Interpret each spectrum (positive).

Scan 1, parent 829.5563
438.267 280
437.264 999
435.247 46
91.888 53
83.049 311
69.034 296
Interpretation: Small ions: 83.049 C5H7O+, 69.034 C4H5O+. No formula scored well. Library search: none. It comes off at 278 s.

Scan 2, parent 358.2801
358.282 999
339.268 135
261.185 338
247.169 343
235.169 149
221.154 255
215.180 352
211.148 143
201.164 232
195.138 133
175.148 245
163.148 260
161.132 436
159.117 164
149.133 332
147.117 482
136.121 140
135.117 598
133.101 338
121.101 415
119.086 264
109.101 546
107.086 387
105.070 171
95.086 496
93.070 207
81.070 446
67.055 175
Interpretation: Small ions: 149.133 C11H17+, 147.117 C11H15+, 135.117 C10H15+, 133.101 C10H13+, 121.101 C9H13+, 119.086 C9H11+, 109.101 C8H13+, 107.086 C8H11+, 105.070 C8H9+, 95.086 C7H11+, 93.070 C7H9+, 81.070 C6H9+, 67.055 C5H7+. No formula scored well. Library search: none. It comes off at 279 s.

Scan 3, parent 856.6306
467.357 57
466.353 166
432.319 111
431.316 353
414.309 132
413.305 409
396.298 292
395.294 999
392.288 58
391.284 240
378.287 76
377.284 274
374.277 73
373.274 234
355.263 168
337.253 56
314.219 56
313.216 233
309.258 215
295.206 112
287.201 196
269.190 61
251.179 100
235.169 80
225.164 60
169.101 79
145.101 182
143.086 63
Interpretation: Small ions: 169.101 C13H13+, 145.101 C11H13+, 143.086 C11H11+. No formula scored well. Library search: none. It comes off at 282 s.

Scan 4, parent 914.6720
467.356 89
466.353 173 C27H48NO5+
449.329 42
432.320 78
431.316 418 C27H43O4+
414.308 178
413.305 505 C27H41O3+
396.298 262
395.295 999 C27H39O2+
378.290 66
377.284 231 C27H37O+
314.219 57
313.217 172 C21H29O2+
295.206 80 C21H27O+
287.201 159 C19H27O2+
269.190 86 C19H25O+
251.179 167 C19H23+
235.170 81 C15H23O2+
209.133 41 C16H17+
197.133 56 C15H17+
169.101 57 C13H13+
145.101 84 C11H13+
143.086 44 C11H11+
97.101 50 C7H13+
95.086 49 C7H11+
Interpretation: C54H92NO10+; most likely C27H44O5 as [2M+NH4]+. No structure assigned. This ion alone may not settle the call. It comes off at 284 s.

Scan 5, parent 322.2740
322.273 90 C20H36NO2+ (precursor)
261.222 67 C18H29O+ (C2H7NO lost)
177.164 56 C13H21+
173.133 41 C13H17+
161.133 49 C12H17+
139.076 40 C8H11O2+
135.117 52 C10H15+
131.086 47 C10H11+
121.101 54 C9H13+
119.086 50 C9H11+
109.101 73 C8H13+
107.086 80 C8H11+
95.086 150 C7H11+
93.070 102 C7H9+
83.086 43 C6H11+
81.070 168 C6H9+
69.070 64 C5H9+
67.055 83 C5H7+
62.060 999 C2H8NO+
57.070 45 C4H9+
Interpretation: Tentatively the lipid NAE 18:3 (C20H35NO2, [M+H]+). It comes off at 285 s.

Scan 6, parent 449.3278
449.334 93
413.305 187 C27H41O3+ (2 H2O lost)
395.295 168 C27H39O2+ (3 H2O lost)
389.269 159 C24H37O4+ (C3H8O lost)
372.262 383
371.258 999 C24H35O3+ (C3H10O2 lost)
353.248 212 C24H33O2+ (C3H12O3 lost)
335.237 89 C24H31O+
326.256 213
325.253 803
307.243 82
213.164 101 C16H21+
199.148 77 C15H19+
197.133 85 C15H17+
165.091 99 C10H13O2+
161.132 81 C12H17+
159.117 120 C12H15+
147.117 356 C11H15+
145.102 119 C11H13+
135.117 89 C10H15+
133.102 73 C10H13+
109.101 94 C8H13+
107.086 78 C8H11+
97.101 108 C7H13+
95.086 128 C7H11+
93.070 85 C7H9+
81.070 138 C6H9+
61.040 245
Interpretation: Best ion formula, uncertain: C27H45O5+. It comes off at 286 s.

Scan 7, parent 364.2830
364.282 999 C20H39NNaO3+ (precursor)
325.709 25
313.694 27
305.939 26
197.191 125 C13H25O+
187.112 28
180.931 25
179.180 23 C13H23+
156.890 31
151.021 23
133.101 47 C10H13+
129.972 25
121.101 37 C9H13+
109.101 50 C8H13+
99.081 30 C6H11O+
97.101 47 C7H13+
95.086 39 C7H11+
83.086 25 C6H11+
81.070 49 C6H9+
69.070 28 C5H9+
67.055 31 C5H7+
57.070 33 C4H9+
54.078 19
Interpretation: Best ion formula, uncertain: C20H39NNaO3+. This ion alone may not settle the call. It comes off at 293 s.

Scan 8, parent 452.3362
399.289 87 C26H39O3+ (2 H2O + NH3 lost)
358.283 185
357.279 999 C24H37O2+ (C2H9NO3 lost)
339.268 144 C24H35O+
221.154 112 C14H21O2+
215.179 137 C16H23+
197.191 99 C13H25O+
189.164 82 C14H21+
175.148 80 C13H19+
161.132 104 C12H17+
159.117 88 C12H15+
149.132 100 C11H17+
149.096 107 C10H13O+
147.117 85 C11H15+
147.044 148 C9H7O2+
140.068 126
135.117 172 C10H15+
133.101 114 C10H13+
121.101 167 C9H13+
109.101 169 C8H13+
107.086 115 C8H11+
95.086 226 C7H11+
93.070 82 C7H9+
91.889 82
81.070 245 C6H9+
69.070 95 C5H9+
61.040 339
60.045 155
Interpretation: Tentatively CC(=O)OC1CC2CC(O)CCC2(C)C2CCC3(C)C(C(C)CCC(=O)O)CCC3C12 or a related isomer (C26H42O5, [M+NH4]+). Likely class: Steroids and steroid derivatives. It comes off at 297 s.
Structure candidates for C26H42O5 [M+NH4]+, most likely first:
  CC(=O)OC1CC2CC(O)CCC2(C)C2CCC3(C)C(C(C)CCC(=O)O)CCC3C12 (0.16)
  CC(=O)OC1CCC2(C)C(CCC3C2CC(O)C2(C)C(C(C)CCC(=O)O)CCC32)C1 (0.08)
  CC(=O)OC1CCC2(C)C(C1)CC(O)C1C2CCC2(C)C(C(C)CCC(=O)O)CCC12 (0.06)
  CC(=O)OC1CC2C(CCC3CC(O)CCC32C)C2CCC(C(C)CCC(=O)O)C12C (0.04)
  none of these (0.66)

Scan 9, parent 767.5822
358.282 264
357.279 999 C24H37O2+
340.271 46
339.269 142 C24H35O+
321.258 93 C24H33+
275.201 52 C18H27O2+
261.185 56 C17H25O2+
247.170 44 C16H23O2+
243.211 79 C18H27+
229.195 57 C17H25+
221.154 77 C14H21O2+
215.180 132 C16H23+
203.180 50 C15H23+
195.139 75 C12H19O2+
189.164 55 C14H21+
175.148 69 C13H19+
163.148 44 C12H19+
161.133 65 C12H17+
149.133 70 C11H17+
147.117 57 C11H15+
135.117 83 C10H15+
133.102 52 C10H13+
121.101 57 C9H13+
109.102 55 C8H13+
107.086 57 C8H11+
95.085 69 C7H11+
91.889 65
81.070 71 C6H9+
Interpretation: Tentatively CC(CCC(=O)OC1CCC2(C)C(CCC3C2CC(O)C2(C)C(C(C)CCC(=O)O)CCC32)C1)C1CCC2C3CCC4CC(O)CCC4(C)C3CC(O)C12C or a related isomer (C48H78O7, [M+H]+). Likely class: Steroids and steroid derivatives. It comes off at 299 s.

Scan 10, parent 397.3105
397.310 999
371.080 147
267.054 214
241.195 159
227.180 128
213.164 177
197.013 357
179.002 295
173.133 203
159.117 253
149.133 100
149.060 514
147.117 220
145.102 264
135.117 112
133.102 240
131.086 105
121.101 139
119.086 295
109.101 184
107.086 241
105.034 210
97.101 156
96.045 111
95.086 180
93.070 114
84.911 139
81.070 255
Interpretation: Small ions: 173.133 C13H17+, 159.117 C12H15+, 149.133 C11H17+, 147.117 C11H15+, 145.102 C11H13+, 135.117 C10H15+, 133.102 C10H13+, 131.086 C10H11+, 121.101 C9H13+, 119.086 C9H11+, 109.101 C8H13+, 107.086 C8H11+, 97.101 C7H13+, 96.045 C5H6NO+, 95.086 C7H11+, 93.070 C7H9+, 81.070 C6H9+. No formula scored well. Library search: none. It comes off at 302 s.

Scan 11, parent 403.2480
403.246 41 C24H35O5+ (precursor)
251.165 111 C15H23O3+
233.154 90 C15H21O2+
205.159 44 C14H21O+
177.092 46 C11H13O2+
166.094 114
165.091 999 C10H13O2+
151.076 94 C9H11O2+
81.070 47 C6H9+
59.050 89 C3H7O+
Interpretation: C24H35O5+; most likely C24H34O5 as [M+H]+. No structure assigned. It comes off at 310 s.

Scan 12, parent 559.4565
487.413 79
469.405 87 C32H53O2+ (H10O5 lost)
293.285 43 C20H37O+
245.048 240
166.095 55
165.091 999 C10H13O2+
149.096 45 C10H13O+
135.117 62 C10H15+
123.117 57 C9H15+
121.102 85 C9H13+
109.101 91 C8H13+
95.086 148 C7H11+
89.060 42
83.086 59 C6H11+
81.070 93 C6H9+
69.070 44 C5H9+
67.055 50 C5H7+
Interpretation: Best ion formula, uncertain: C32H63O7+. It comes off at 312 s.

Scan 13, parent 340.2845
340.285 249 C20H38NO3+ (precursor)
323.278 79
323.198 90
322.275 248 C20H36NO2+ (H2O lost)
301.735 63
277.218 81 C18H29O2+ (C2H9NO lost)
153.831 63
135.117 125 C10H15+
134.971 67
123.117 78 C9H15+
121.102 83 C9H13+
109.102 130 C8H13+
97.101 99 C7H13+
95.086 122 C7H11+
94.024 61
93.070 64 C7H9+
91.888 129
90.977 90
87.044 170 C4H7O2+
86.099 60
86.097 153 C5H12N+
81.070 104 C6H9+
72.070 51
71.086 73 C5H11+
69.070 107 C5H9+
62.060 999 C2H8NO+
57.070 96 C4H9+
56.070 50
Interpretation: C20H38NO3+; most likely C20H37NO3 as [M+H]+. No structure assigned. Likely class: Organonitrogen compounds. A better scan would help confirm this. It comes off at 312 s.

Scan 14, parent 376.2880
376.288 72 C20H42NO3S+ (precursor)
358.277 80 C20H40NO2S+ (H2O lost)
313.293 226
312.290 999 C19H38NO2+ (CH4OS lost)
295.284 50
294.279 219 C19H36NO+ (CH6O2S lost)
152.074 223 C5H14NO2S+
135.048 68 C5H11O2S+
95.086 45 C7H11+
88.076 46 C4H10NO+
70.065 56 C4H8N+
60.045 306 C2H6NO+
Interpretation: C20H42NO3S+; most likely C20H41NO3S as [M+H]+. No structure assigned. It comes off at 314 s.

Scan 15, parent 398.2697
398.270 999 C20H41NNaO3S+ (precursor)
395.890 29
385.816 28
374.860 27
357.147 52
335.275 114
334.272 578 C19H37NNaO2+ (CH4OS lost)
296.295 215 C19H38NO+
228.958 25
209.118 34
175.148 48 C13H19+
162.131 26 C8H20NS+
136.104 23
135.117 37 C10H15+
133.101 35 C10H13+
123.117 31 C9H15+
121.102 36 C9H13+
111.044 41 C6H7O2+
109.101 43 C8H13+
107.086 48 C8H11+
95.086 51 C7H11+
93.070 30 C7H9+
85.029 54 C4H5O2+
81.070 77 C6H9+
79.055 27 C6H7+
69.070 37 C5H9+
66.899 24
57.070 56 C4H9+
Interpretation: C20H41NNaO3S+; most likely C20H41NO3S as [M+Na]+. No structure assigned. This ion alone may not settle the call. It comes off at 314 s.

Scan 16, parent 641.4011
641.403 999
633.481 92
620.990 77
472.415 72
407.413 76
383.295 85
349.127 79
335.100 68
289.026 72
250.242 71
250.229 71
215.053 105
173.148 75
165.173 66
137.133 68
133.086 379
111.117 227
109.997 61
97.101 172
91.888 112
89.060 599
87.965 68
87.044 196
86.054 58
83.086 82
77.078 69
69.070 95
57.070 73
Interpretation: Small ions: 137.133 C10H17+, 133.086 C6H13O3+, 111.117 C8H15+, 97.101 C7H13+, 89.060 C4H9O2+, 87.044 C4H7O2+, 83.086 C6H11+, 69.070 C5H9+, 57.070 C4H9+. Often a marker: 133.086 (polyethylene glycol unit), 89.060 (polyethylene glycol unit); isomers are possible. No formula scored well. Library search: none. It comes off at 327 s.

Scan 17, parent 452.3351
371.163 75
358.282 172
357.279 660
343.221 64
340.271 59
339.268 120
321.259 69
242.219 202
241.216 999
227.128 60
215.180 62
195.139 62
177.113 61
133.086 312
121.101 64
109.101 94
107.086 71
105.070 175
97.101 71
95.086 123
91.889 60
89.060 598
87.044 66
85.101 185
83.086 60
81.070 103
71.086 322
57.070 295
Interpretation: Small ions: 133.086 C6H13O3+, 121.101 C9H13+, 109.101 C8H13+, 107.086 C8H11+, 105.070 C8H9+, 97.101 C7H13+, 95.086 C7H11+, 89.060 C4H9O2+, 87.044 C4H7O2+, 85.101 C6H13+, 83.086 C6H11+, 81.070 C6H9+, 71.086 C5H11+, 57.070 C4H9+. Often a marker: 133.086 (polyethylene glycol unit), 89.060 (polyethylene glycol unit); isomers are possible. No formula scored well. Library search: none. It comes off at 343 s.

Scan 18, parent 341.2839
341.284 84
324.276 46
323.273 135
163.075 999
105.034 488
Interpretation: Best ion formula, uncertain: C24H37O+. It comes off at 348 s.

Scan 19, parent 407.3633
407.363 222 C25H47N2O2+ (precursor)
391.306 50
209.102 282
191.092 123
177.164 49 C13H21+
163.097 393
147.102 86
146.137 66
145.134 999 C7H17N2O+
133.086 42
128.107 431 C7H14NO+
121.101 54 C9H13+
111.117 59 C8H15+
109.101 69 C8H13+
103.075 111 C5H11O2+
103.039 290
95.086 86 C7H11+
89.060 129
87.044 200 C4H7O2+
86.097 466 C5H12N+
85.101 239 C6H13+
83.086 47 C6H11+
81.070 48 C6H9+
77.060 51 C3H9O2+
71.086 379 C5H11+
69.070 73 C5H9+
59.050 166 C3H7O+
57.070 353 C4H9+
Interpretation: Best ion formula, uncertain: C25H47N2O2+. It comes off at 362 s.

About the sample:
Species: Homo sapiens
Mass spectrometer: Q Exactive
Study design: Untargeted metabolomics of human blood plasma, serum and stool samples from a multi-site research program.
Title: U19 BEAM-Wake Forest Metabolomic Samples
